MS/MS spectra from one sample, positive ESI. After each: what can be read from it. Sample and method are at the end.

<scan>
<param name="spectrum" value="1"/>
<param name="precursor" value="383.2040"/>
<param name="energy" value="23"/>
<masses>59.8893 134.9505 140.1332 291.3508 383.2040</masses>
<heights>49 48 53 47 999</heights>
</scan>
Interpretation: Best ion formula, uncertain: C18H32NaO7+. This scan alone may not settle the call. RT 3.1 min.

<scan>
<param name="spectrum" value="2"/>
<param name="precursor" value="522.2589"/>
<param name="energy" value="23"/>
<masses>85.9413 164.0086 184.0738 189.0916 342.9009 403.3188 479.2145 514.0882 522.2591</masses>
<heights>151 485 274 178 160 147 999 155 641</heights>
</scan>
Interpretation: Best ion formula, uncertain: C25H42NNaO7P+. This scan alone may not settle the call. RT 3.7 min.

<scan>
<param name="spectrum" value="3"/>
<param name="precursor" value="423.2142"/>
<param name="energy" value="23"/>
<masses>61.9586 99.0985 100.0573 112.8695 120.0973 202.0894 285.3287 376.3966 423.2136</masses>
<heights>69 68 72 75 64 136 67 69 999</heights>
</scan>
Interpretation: Best ion formula, uncertain: C24H32NaO5+. Another ion of the same compound would help confirm this. RT 3.2 min.

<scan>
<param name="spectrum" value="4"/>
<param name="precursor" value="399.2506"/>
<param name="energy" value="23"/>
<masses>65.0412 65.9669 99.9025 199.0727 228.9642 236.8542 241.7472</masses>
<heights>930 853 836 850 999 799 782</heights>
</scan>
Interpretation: Best ion formula, uncertain: C18H40O7P+. The spectrum may be mixed. RT 3.9 min.

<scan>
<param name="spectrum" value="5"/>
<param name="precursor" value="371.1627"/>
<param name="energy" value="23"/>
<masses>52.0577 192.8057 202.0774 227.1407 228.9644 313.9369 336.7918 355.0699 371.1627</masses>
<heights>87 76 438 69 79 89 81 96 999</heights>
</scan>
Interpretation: Reads as siloxane background ion. This scan alone may not settle the call. Estimated probability 0.93. RT 3.9 min.

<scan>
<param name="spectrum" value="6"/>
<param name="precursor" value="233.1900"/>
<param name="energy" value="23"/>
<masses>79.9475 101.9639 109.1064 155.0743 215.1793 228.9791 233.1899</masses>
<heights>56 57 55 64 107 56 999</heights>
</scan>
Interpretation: Best ion formula, uncertain: C16H25O+. RT 3.2 min.

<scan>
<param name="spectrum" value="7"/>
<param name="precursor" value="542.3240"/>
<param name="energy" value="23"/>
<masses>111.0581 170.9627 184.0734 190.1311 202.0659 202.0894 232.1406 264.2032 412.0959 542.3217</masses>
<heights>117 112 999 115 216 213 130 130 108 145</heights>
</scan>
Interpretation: Likely the lipid LPC 20:5 (C28H48NO7P, [M+H]+). Estimated probability 0.74. RT 3.3 min.
Peaks: m/z 542.3217 C28H49NO7P+ (precursor) | m/z 202.0659 C15H8N+ | m/z 184.0734 C5H15NO4P+

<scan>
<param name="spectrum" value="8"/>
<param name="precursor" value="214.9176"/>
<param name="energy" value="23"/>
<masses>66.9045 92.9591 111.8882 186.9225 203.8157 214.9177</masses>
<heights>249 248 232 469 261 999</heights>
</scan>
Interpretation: Best ion formula, uncertain: C5HClNaO4S+. This scan alone may not settle the call. RT 3.8 min.

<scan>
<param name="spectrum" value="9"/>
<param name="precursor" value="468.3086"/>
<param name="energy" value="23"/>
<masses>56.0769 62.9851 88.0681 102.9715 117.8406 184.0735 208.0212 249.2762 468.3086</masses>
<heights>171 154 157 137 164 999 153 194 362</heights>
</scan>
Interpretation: Best ion formula, uncertain: C22H47NO7P+. RT 3.5 min.

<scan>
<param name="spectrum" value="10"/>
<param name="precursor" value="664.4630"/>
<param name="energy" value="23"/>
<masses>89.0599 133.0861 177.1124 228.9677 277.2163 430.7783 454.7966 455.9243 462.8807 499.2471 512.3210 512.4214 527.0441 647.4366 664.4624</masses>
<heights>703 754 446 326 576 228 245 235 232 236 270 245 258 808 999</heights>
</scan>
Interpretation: Best ion formula, uncertain: C34H66NO11+. Estimated probability 0.53. RT 3.5 min.
Ranked candidates for C34H62O11 [M+NH4]+: CC(C)(C)c1ccc(OCCOCCOCCOCCOCCOCCOCCOCCOCCOCCO)c(C(C)(C)C)c1 (0.30) | none of these (0.70)
Peaks: m/z 664.4624 C34H66NO11+ (precursor) | m/z 647.4366 C34H63O11+ loss of NH3 | m/z 277.2163 C18H29O2+ | m/z 177.1124 C8H17O4+ | m/z 133.0861 C6H13O3+ | m/z 89.0599 C4H9O2+

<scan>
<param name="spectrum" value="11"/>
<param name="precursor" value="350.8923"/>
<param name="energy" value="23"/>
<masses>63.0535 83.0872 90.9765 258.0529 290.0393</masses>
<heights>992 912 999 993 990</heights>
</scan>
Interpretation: Reads as inorganic or metal-containing ion. This scan alone may not settle the call. Estimated probability 0.78. RT 3.8 min.

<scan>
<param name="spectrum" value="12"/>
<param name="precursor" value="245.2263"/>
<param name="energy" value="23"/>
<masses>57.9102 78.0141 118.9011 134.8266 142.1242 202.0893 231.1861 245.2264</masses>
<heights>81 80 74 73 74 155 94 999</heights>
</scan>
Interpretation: Best ion formula, uncertain: C18H29+. This scan alone may not settle the call. RT 3.9 min.

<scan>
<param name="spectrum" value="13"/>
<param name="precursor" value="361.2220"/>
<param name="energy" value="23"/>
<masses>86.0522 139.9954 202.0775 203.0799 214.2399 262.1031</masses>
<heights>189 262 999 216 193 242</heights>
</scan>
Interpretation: Best ion formula, uncertain: C18H33O7+. Another ion of the same compound would help confirm this. RT 3.1 min.

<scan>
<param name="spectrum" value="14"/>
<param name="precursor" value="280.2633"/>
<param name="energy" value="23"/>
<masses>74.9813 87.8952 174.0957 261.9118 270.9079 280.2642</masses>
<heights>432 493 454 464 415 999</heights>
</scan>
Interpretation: Best ion formula, uncertain: C18H34NO+. RT 3.9 min.

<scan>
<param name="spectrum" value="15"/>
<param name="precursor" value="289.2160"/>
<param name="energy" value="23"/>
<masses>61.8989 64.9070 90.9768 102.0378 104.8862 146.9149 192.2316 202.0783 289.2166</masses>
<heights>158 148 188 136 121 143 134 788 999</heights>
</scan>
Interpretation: Composition C19H29O2+; not identified further. This scan alone may not settle the call. Some main peaks are unassigned, so the spectrum may be mixed. The spectrum may be mixed. RT 3.9 min.

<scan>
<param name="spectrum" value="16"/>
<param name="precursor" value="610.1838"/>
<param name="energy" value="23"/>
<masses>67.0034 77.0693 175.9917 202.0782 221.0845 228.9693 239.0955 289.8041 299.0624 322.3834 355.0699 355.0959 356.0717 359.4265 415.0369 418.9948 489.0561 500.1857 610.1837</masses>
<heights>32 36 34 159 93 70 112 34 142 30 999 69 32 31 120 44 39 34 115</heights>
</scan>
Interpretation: Reads as siloxane background ion. Estimated probability 0.95. RT 3.4 min.

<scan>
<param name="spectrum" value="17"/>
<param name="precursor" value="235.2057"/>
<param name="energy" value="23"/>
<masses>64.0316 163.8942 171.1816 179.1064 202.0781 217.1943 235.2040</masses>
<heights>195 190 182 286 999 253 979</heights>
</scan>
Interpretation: Best ion formula, uncertain: C16H27O+. This scan alone may not settle the call. The spectrum may be mixed. RT 3.7 min.

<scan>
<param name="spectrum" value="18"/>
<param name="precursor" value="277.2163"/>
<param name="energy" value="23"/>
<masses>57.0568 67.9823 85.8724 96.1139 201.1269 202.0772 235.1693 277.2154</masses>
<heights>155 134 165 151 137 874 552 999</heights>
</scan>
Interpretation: Composition C18H29O2+; not identified further. This scan alone may not settle the call. The spectrum may be mixed. RT 3.1 min.

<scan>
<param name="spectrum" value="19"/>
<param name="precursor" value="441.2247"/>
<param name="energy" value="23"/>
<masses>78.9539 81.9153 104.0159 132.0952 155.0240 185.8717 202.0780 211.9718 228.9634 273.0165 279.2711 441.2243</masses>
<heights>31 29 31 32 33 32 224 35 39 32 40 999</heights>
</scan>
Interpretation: Best ion formula, uncertain: C24H34NaO6+. This scan alone may not settle the call. RT 3.1 min.

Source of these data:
Organism or sample type: Homo sapiens
MS platform: Thermo Orbitrap Exploris 240
Strain: HFF-hTERT fibroblasts
Material: cultured fibroblast cells
Treatment: HCMV infection (TB40/E-GFP)
Time: 48 hours post infection
Run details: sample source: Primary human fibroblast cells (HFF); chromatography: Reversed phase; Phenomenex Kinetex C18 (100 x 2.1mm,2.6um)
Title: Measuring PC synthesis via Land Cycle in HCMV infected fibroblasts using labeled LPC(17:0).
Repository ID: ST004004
